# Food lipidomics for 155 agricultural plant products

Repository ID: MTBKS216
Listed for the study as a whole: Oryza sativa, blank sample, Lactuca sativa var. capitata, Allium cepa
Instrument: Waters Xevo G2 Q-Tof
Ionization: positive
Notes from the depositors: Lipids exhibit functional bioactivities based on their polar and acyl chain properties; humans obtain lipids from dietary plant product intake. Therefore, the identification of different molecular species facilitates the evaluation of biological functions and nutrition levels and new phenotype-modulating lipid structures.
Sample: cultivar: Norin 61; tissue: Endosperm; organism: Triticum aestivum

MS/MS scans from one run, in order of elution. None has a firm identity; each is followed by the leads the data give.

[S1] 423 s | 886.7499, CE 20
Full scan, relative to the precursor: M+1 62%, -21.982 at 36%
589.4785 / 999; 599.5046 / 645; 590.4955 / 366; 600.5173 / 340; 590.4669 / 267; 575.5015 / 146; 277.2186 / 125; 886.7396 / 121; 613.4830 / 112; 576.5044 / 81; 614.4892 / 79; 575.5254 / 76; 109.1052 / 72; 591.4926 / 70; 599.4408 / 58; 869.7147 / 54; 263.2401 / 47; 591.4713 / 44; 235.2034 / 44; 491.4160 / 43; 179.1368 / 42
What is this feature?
Composition C55H100NO7+; not identified further. This scan alone may not settle the call. Estimated probability 0.96.
Peak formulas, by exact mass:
- 886.7396 precursor
- 613.4830 C39H65O5+
- 600.5173 C35H70NO6+
- 599.5046 C39H67O4+
- 590.4955 C33H68NO7+
- 575.5254 C34H71O6+
- 575.5015 C37H67O4+

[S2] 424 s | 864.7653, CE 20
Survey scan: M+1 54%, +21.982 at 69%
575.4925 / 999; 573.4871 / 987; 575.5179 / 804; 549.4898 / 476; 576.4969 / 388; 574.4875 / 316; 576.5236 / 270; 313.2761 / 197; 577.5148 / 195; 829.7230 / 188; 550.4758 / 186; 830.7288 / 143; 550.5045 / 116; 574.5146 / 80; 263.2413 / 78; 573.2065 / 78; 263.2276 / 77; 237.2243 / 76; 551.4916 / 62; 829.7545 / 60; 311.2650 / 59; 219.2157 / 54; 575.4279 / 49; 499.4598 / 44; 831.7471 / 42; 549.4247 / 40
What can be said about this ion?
Tentative composition C53H102NO7+. This scan alone may not settle the call. Estimated probability 0.75.
Peak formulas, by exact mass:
- 830.7288 C52H96NO6+
- 829.7230 C53H97O6+
- 575.4925 C36H65NO4+•
- 549.4898 C35H65O4+
- 313.2761 C22H35N+•

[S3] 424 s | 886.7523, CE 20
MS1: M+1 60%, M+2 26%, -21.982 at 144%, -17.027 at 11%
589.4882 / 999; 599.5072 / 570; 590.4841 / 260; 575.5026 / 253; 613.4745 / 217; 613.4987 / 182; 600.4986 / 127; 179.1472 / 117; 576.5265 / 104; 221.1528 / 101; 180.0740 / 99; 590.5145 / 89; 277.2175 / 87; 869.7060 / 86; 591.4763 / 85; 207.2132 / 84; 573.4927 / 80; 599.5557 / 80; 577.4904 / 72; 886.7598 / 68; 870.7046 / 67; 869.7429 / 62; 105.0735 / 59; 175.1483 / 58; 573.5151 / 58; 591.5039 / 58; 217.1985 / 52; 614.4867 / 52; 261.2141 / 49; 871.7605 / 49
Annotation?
Composition C55H100NO7+; not identified further. This scan alone may not settle the call. Estimated probability 0.97.
Peak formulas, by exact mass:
- 886.7598 precursor
- 600.4986 C38H66NO4+
- 599.5072 C39H67O4+
- 590.5145 C37H68NO4+
- 576.5265 C41H68O+•
- 575.5026 C37H67O4+
- 277.2175 C18H29O2+
- 221.1528 C14H21O2+
- 175.1483 C13H19+

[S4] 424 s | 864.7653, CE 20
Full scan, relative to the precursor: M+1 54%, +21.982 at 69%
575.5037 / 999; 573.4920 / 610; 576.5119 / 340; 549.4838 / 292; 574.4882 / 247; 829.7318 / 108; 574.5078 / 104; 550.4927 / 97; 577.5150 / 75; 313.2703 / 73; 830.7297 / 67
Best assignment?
Tentative composition C53H102NO7+.
Peak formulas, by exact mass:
- 829.7318 C53H97O6+
- 576.5119 C37H68O4+•
- 575.5037 C37H67O4+
- 574.5078 C33H68NO6+

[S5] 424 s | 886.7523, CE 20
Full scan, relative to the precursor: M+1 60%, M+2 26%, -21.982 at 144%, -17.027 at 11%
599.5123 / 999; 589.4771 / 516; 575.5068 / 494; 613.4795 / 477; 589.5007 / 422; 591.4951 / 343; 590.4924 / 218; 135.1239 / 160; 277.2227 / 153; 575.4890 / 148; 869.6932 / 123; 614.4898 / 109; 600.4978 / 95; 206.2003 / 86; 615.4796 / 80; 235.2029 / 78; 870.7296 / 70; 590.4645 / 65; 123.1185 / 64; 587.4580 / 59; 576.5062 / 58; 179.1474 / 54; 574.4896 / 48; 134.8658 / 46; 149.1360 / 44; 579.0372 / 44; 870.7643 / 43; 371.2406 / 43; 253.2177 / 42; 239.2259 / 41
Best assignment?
Tentative composition C55H100NO7+. Estimated probability 0.56.
Peak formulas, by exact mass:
- 614.4898 C39H66O5+•
- 613.4795 C39H65O5+
- 600.4978 C38H66NO4+
- 591.4951 C37H67O5+
- 590.4924 C37H66O5+•
- 589.5007 C34H69O7+
- 575.5068 C37H67O4+
- 575.4890 C33H67O7+
- 371.2406 C20H35O6+
- 253.2177 C16H29O2+

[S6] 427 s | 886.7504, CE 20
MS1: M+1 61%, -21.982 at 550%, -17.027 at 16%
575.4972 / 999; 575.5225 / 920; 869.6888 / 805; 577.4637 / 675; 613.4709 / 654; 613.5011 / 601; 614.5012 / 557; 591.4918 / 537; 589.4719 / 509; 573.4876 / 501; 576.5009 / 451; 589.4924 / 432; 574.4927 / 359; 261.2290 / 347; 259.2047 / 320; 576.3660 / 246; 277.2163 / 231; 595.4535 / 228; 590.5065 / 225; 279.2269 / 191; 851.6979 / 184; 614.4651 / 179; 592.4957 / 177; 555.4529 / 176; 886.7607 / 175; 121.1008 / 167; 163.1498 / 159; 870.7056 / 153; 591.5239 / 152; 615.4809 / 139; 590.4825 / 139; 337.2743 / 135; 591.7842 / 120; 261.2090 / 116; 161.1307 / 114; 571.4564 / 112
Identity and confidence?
Composition C55H100NO7+; not identified further. This scan alone may not settle the call. Estimated probability 0.97.
Peak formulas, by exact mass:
- 614.5012 C35H68NO7+
- 613.5011 C36H69O7+
- 613.4709 C38H63NO5+•
- 595.4535 C35H63O7+
- 591.5239 C37H69NO4+•
- 589.4719 C36H63NO5+•
- 575.5225 C34H71O6+
- 574.4927 C37H66O4+•
- 573.4876 C37H65O4+
- 571.4564 C33H63O7+
- 337.2743 C21H37O3+
- 277.2163 C18H29O2+
- 261.2090 C17H27NO+•
- 259.2047 C18H27O+
- 121.1008 C9H13+

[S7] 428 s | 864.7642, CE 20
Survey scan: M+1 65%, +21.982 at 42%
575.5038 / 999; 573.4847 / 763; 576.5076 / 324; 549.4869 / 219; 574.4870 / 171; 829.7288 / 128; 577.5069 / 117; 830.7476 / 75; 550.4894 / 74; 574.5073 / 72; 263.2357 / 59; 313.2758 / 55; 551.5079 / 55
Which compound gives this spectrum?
Tentative composition C53H102NO7+.

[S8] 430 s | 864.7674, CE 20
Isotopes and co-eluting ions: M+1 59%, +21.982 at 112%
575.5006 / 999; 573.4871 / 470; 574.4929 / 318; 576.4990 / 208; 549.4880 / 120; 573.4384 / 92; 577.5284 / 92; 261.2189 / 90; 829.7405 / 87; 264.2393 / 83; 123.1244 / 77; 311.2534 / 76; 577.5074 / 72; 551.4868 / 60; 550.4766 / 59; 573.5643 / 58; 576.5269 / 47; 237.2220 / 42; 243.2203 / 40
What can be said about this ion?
Tentative composition C53H102NO7+. This scan alone may not settle the call. Estimated probability 0.75.
Peak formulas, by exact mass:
- 576.4990 C36H66NO4+
- 575.5006 C37H67O4+
- 574.4929 C37H66O4+•
- 573.5643 C39H73O2+
- 549.4880 C35H65O4+
- 237.2220 C16H29O+

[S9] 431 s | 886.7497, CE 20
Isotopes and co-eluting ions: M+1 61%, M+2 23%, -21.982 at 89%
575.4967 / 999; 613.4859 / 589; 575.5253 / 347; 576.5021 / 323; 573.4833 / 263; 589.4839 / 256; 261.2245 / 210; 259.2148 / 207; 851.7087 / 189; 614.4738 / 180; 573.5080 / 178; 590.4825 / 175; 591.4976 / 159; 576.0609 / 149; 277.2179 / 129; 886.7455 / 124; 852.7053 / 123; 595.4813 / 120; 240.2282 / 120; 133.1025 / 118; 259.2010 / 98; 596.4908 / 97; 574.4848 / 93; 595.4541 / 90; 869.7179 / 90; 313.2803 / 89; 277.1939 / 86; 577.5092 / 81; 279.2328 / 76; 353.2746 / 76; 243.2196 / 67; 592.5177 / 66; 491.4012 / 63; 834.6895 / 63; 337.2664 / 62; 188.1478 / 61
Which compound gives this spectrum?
Composition C53H101NNaO7+; not identified further. Another ion of the same compound would help confirm this. Estimated probability 0.93.
Peak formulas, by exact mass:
- 886.7455 precursor
- 869.7179 C53H98NaO7+
- 614.4738 C36H65NNaO5+
- 596.4908 C35H66NO6+
- 592.5177 C33H70NO7+
- 575.5253 C34H71O6+
- 573.5080 C34H69O6+
- 573.4833 C35H66NaO4+
- 279.2328 C18H31O2+
- 277.2179 C18H29O2+

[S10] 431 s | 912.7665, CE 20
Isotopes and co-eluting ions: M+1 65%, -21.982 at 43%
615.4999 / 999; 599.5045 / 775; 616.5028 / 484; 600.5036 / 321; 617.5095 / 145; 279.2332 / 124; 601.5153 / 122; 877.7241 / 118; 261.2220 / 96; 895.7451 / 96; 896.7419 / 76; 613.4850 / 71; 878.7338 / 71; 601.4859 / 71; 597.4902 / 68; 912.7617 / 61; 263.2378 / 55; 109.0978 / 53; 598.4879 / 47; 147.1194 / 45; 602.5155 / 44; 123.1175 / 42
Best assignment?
Tentative composition C57H102NO7+.
Peak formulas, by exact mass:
- 912.7617 precursor
- 877.7241 C57H97O6+
- 615.4999 C39H67O5+
- 613.4850 C39H65O5+
- 602.5155 C38H68NO4+
- 601.5153 C39H69O4+
- 601.4859 C38H65O5+
- 599.5045 C39H67O4+
- 597.4902 C39H65O4+
- 279.2332 C18H31O2+
- 263.2378 C18H31O+
- 261.2220 C18H29O+
- 123.1175 C9H15+

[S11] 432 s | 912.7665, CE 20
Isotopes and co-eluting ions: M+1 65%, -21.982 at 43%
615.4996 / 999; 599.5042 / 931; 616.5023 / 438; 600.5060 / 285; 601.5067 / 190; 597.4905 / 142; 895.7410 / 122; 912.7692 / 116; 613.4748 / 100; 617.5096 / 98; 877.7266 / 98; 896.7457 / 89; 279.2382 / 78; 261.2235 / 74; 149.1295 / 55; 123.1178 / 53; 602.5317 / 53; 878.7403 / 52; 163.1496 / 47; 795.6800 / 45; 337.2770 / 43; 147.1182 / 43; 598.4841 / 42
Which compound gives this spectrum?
Tentative composition C55H103NNaO7+. Another ion of the same compound would help confirm this. Estimated probability 0.78.
Peak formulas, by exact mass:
- 912.7692 precursor
- 895.7410 C55H100NaO7+
- 795.6800 C50H92NaO5+
- 602.5317 C35H72NO6+
- 598.4841 C36H65NNaO4+
- 123.1178 C9H15+

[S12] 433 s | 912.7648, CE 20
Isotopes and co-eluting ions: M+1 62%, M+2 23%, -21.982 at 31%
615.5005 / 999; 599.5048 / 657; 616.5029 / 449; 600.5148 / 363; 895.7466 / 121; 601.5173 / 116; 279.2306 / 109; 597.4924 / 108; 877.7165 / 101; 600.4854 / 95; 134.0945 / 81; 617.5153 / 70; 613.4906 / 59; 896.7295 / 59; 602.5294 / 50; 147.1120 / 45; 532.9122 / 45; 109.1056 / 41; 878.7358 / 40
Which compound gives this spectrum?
Tentative composition C55H103NNaO7+. Another ion of the same compound would help confirm this. Estimated probability 0.90.
Peak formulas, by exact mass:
- 896.7295 C54H99NNaO7+
- 615.5005 C39H67O5+
- 600.5148 C39H68O4+•
- 600.4854 C34H66NO7+
- 134.0945 C7H13NNa+

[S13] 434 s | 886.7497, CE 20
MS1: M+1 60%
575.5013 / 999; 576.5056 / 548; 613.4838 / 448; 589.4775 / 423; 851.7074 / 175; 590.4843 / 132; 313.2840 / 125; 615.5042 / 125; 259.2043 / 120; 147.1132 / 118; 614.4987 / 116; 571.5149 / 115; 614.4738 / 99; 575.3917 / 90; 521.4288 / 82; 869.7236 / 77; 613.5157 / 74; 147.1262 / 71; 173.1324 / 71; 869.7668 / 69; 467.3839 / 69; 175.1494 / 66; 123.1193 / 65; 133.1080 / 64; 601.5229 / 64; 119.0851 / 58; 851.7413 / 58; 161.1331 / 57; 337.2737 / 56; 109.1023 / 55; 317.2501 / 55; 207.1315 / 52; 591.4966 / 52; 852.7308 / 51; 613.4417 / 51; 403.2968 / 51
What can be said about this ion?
Tentative composition C55H100NO7+.
Peak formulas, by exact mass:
- 869.7236 C55H97O7+
- 851.7074 C55H95O6+
- 614.4987 C35H68NO7+
- 614.4738 C38H64NO5+
- 613.5157 C40H69O4+
- 613.4838 C39H65O5+
- 601.5229 C39H69O4+
- 591.4966 C37H67O5+
- 575.5013 C37H67O4+
- 575.3917 C34H55O7+
- 403.2968 C29H39O+
- 337.2737 C21H37O3+
- 259.2043 C18H27O+
- 175.1494 C13H19+
- 173.1324 C13H17+
- 161.1331 C12H17+
- 119.0851 C9H11+
- 109.1023 C8H13+

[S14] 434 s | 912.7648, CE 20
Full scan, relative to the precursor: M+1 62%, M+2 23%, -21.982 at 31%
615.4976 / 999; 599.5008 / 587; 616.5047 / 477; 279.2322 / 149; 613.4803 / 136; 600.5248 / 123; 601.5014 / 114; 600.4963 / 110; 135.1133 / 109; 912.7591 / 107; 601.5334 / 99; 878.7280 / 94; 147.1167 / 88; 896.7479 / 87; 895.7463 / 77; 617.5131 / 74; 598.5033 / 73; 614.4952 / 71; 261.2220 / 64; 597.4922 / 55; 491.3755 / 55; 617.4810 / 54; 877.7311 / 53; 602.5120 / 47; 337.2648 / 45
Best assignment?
Tentative composition C55H103NNaO7+. Another ion of the same compound would help confirm this. Estimated probability 0.89.
Peak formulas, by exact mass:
- 912.7591 precursor
- 617.4810 C38H65O6+
- 613.4803 C37H66NaO5+
- 601.5014 C35H69O7+
- 279.2322 C18H31O2+
- 261.2220 C18H29O+
- 147.1167 C11H15+

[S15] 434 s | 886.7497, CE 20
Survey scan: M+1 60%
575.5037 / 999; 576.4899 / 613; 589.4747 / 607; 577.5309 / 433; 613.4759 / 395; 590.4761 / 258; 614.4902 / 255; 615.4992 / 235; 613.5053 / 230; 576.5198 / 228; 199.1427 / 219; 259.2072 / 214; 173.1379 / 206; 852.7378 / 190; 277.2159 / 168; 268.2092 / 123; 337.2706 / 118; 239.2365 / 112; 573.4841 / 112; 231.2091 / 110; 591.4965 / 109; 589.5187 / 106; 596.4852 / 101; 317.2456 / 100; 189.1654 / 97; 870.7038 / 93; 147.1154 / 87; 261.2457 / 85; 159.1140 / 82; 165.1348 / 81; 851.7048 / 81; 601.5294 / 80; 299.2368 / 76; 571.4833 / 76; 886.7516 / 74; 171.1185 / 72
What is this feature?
Tentative composition C55H100NO7+. Estimated probability 0.61.
Peak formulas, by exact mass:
- 886.7516 precursor
- 615.4992 C39H67O5+
- 614.4902 C39H66O5+•
- 613.5053 C36H69O7+
- 596.4852 C35H66NO6+
- 591.4965 C37H67O5+
- 589.5187 C38H69O4+
- 577.5309 C41H69O+
- 576.5198 C33H70NO6+
- 575.5037 C37H67O4+
- 573.4841 C37H65O4+
- 317.2456 C21H33O2+
- 299.2368 C21H31O+
- 277.2159 C18H29O2+
- 259.2072 C18H27O+
- 239.2365 C16H31O+

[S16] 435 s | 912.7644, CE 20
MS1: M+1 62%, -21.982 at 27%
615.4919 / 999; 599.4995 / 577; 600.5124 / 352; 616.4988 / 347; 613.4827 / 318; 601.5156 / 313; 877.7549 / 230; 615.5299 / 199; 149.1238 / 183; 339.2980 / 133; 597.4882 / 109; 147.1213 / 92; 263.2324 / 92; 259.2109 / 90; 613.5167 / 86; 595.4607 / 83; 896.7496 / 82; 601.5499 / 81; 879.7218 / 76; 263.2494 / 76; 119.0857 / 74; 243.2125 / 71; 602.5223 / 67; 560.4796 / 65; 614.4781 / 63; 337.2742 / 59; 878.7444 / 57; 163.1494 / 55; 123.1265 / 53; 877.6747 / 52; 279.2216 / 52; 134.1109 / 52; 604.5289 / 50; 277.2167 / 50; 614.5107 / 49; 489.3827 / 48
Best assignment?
Composition C57H102NO7+; not identified further. This scan alone may not settle the call. Estimated probability 0.91.
Peak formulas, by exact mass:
- 877.7549 C57H99NO5+•
- 614.4781 C38H64NO5+
- 613.5167 C40H69O4+
- 613.4827 C39H65O5+
- 604.5289 C38H70NO4+
- 601.5156 C39H69O4+
- 600.5124 C39H68O4+•
- 599.4995 C39H67O4+
- 597.4882 C39H65O4+
- 337.2742 C21H37O3+
- 277.2167 C18H29O2+
- 243.2125 C18H27+
- 119.0857 C9H11+
